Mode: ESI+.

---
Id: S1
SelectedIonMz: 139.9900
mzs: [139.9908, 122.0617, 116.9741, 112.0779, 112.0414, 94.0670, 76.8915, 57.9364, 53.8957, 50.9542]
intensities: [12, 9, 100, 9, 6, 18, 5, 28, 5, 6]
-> Likely inorganic or metal-containing ion. Eluted at 7.2 min.

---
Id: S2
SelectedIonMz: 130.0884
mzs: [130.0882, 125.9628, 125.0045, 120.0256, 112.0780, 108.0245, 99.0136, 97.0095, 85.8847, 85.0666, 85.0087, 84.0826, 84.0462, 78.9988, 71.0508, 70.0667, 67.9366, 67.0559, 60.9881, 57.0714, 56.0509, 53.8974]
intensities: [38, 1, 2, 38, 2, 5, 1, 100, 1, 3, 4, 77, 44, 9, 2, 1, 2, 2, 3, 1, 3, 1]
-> Mass differences fit CH2O2 to 84.0826, C2H6O to 84.0462. Eluted at 6.7 min.

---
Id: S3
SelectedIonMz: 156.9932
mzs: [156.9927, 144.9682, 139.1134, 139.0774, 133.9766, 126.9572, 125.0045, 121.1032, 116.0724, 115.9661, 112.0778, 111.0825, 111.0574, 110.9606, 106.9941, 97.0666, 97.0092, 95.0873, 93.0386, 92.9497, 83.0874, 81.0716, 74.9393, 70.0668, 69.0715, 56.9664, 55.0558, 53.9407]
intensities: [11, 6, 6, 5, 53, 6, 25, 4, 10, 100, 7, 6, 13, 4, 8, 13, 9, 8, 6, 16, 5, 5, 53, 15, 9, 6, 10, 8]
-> Likely inorganic or metal-containing ion. Eluted at 6.4 min.

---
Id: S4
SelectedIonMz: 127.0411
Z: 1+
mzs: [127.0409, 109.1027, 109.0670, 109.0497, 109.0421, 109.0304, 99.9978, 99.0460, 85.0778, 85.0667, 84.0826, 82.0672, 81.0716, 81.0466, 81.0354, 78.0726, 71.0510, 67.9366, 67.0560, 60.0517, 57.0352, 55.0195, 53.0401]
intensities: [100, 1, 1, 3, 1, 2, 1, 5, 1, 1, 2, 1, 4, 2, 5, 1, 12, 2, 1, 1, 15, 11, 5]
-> Mass differences fit H2O to 109.0304, CO to 99.0460, CH2O2 to 81.0354, C2H2O3 to 53.0401. Eluted at 6.8 min.

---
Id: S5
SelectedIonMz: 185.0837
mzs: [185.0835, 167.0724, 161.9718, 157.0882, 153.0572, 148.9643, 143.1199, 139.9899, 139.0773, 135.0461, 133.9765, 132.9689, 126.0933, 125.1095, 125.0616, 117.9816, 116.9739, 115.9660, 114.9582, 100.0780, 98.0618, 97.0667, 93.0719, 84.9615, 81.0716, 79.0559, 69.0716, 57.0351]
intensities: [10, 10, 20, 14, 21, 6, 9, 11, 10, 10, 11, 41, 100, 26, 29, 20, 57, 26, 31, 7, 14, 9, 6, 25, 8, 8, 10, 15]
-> Mass differences fit CO to 157.0882, CH4O to 153.0572. Eluted at 6.2 min.

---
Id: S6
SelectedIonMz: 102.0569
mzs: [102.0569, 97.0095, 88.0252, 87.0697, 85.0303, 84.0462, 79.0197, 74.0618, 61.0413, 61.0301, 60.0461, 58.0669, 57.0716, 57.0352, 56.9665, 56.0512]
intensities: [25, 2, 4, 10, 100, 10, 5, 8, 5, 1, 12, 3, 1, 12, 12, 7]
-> Mass differences fit NH3 to 85.0303, H2O to 84.0462, C2H2O to 60.0461, CH3NO to 57.0352. Eluted at 6.2 min.

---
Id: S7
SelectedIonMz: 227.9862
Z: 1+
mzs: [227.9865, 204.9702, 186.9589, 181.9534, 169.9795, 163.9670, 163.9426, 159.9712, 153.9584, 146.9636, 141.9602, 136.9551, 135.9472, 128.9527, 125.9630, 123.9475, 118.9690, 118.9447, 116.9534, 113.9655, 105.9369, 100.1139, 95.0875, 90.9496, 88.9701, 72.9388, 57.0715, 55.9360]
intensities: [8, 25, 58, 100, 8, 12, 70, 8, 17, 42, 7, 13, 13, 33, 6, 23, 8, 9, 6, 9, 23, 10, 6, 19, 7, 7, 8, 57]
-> Likely inorganic or metal-containing ion. Eluted at 6.7 min.

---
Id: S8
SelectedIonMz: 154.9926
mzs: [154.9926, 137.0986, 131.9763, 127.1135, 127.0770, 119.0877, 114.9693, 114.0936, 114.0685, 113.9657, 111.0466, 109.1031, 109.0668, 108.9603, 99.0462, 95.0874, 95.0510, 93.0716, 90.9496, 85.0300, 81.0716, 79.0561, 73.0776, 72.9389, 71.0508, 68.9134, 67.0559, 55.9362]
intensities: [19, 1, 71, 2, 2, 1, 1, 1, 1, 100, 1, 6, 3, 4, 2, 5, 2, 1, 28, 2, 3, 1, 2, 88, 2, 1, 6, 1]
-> Likely inorganic or metal-containing ion. Eluted at 6.3 min.

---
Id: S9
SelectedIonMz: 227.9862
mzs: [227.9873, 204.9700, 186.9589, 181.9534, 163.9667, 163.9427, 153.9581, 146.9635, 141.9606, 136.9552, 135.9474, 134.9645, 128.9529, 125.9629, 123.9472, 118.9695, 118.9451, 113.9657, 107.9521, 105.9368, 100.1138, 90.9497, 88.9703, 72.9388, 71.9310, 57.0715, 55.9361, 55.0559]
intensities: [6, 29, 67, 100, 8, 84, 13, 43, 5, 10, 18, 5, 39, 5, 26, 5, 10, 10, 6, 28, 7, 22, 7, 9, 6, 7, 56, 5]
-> Likely inorganic or metal-containing ion. Eluted at 6.2 min.

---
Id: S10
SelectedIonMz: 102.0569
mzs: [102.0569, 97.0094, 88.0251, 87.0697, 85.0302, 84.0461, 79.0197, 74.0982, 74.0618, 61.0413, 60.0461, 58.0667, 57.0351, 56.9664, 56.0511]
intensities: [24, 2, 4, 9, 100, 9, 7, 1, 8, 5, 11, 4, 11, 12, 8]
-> Mass differences fit NH3 to 85.0302, C2H2O to 60.0461, CH3NO to 57.0351. Eluted at 6.8 min.

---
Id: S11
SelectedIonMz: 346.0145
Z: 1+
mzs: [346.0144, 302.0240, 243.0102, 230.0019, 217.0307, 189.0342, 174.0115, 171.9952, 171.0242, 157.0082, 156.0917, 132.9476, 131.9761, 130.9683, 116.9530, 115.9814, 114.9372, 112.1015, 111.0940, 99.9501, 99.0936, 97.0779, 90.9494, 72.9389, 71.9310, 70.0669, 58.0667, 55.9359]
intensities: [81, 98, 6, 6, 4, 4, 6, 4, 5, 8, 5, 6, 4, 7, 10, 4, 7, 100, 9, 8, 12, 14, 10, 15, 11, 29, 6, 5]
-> Reads as calcium adduct ion (CaC15H13NO4Cl+). Eluted at 6.2 min.

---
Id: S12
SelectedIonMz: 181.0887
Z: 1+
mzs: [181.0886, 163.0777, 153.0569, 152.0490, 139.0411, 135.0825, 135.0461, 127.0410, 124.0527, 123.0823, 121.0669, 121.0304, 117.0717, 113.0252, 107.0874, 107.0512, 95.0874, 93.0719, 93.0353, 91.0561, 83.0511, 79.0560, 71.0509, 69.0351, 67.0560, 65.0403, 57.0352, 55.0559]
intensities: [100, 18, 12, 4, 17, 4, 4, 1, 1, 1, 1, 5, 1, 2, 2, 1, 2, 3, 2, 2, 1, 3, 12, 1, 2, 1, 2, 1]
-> Mass differences fit H2O to 163.0777, C2H4 to 153.0569, C3H6 to 139.0411, C2H6O to 135.0461. Eluted at 7.0 min.

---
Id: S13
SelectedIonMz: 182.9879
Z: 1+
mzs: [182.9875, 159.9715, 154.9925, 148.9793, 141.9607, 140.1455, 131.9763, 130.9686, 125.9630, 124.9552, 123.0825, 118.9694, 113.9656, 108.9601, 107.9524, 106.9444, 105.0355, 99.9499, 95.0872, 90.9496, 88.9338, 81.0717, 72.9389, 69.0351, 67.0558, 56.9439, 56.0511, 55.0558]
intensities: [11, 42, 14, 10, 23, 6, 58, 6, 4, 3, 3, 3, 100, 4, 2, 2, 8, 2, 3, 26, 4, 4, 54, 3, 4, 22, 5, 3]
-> Likely inorganic or metal-containing ion. Eluted at 6.5 min.

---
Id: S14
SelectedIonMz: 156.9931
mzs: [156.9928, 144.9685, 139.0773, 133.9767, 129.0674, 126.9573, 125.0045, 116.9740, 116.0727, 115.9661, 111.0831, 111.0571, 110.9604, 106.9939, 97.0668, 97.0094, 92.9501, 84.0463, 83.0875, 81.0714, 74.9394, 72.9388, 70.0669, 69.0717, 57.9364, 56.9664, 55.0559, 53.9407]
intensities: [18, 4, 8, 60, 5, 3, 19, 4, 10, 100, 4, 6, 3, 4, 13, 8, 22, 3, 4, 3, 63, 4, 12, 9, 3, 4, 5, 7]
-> Likely inorganic or metal-containing ion. Eluted at 7.2 min.

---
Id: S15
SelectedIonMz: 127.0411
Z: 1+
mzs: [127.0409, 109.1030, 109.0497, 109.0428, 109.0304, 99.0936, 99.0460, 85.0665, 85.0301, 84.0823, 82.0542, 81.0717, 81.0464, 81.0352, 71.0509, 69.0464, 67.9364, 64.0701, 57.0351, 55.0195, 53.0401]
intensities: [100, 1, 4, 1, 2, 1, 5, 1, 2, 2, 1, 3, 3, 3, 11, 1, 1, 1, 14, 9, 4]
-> Mass differences fit CO to 99.0460, C2H2O to 85.0301, CH2O2 to 81.0352, C2H2O3 to 53.0401. Eluted at 6.4 min.

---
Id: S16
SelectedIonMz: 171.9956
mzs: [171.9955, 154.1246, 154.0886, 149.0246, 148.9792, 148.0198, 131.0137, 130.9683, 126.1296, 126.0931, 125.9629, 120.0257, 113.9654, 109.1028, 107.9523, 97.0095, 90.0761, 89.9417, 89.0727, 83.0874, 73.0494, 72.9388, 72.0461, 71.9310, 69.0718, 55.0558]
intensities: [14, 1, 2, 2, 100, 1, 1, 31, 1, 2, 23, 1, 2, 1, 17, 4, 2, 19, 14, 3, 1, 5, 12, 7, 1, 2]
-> Likely inorganic or metal-containing ion. Eluted at 6.7 min.

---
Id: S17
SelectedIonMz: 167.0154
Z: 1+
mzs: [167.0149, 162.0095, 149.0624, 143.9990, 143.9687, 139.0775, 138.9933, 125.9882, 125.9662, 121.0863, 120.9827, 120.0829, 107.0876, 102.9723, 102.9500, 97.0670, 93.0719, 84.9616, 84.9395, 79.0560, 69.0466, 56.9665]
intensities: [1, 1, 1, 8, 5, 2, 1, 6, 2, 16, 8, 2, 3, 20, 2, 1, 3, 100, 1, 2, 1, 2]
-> Reads as iron adduct ion (FeC7H11O+). Eluted at 6.8 min.

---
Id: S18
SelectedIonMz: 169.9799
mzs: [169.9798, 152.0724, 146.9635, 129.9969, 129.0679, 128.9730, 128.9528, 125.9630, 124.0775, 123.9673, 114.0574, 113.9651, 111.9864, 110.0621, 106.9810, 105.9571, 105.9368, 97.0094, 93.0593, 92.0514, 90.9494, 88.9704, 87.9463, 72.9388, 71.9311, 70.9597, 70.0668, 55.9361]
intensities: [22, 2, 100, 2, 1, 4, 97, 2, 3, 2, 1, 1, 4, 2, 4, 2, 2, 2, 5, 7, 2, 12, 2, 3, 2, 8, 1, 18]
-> Likely inorganic or metal-containing ion. Eluted at 6.8 min.

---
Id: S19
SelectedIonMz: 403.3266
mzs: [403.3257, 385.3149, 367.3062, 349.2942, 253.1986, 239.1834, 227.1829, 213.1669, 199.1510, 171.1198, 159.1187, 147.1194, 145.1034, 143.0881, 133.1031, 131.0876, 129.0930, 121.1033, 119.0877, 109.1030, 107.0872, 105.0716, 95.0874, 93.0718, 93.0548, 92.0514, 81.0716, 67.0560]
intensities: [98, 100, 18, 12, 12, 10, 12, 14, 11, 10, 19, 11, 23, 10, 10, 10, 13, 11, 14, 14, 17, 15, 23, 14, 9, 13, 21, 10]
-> Mass differences fit 2 H2O to 367.3062. Low-mass fragments fit 93.0548 C3H9O3+. Eluted at 6.3 min.

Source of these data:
Organism: Homo sapiens
Study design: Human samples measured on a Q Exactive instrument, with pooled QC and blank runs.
This injection: method: Q Exactive
Project: data grenoble-08-06-2020-blabla
Keywords: chu
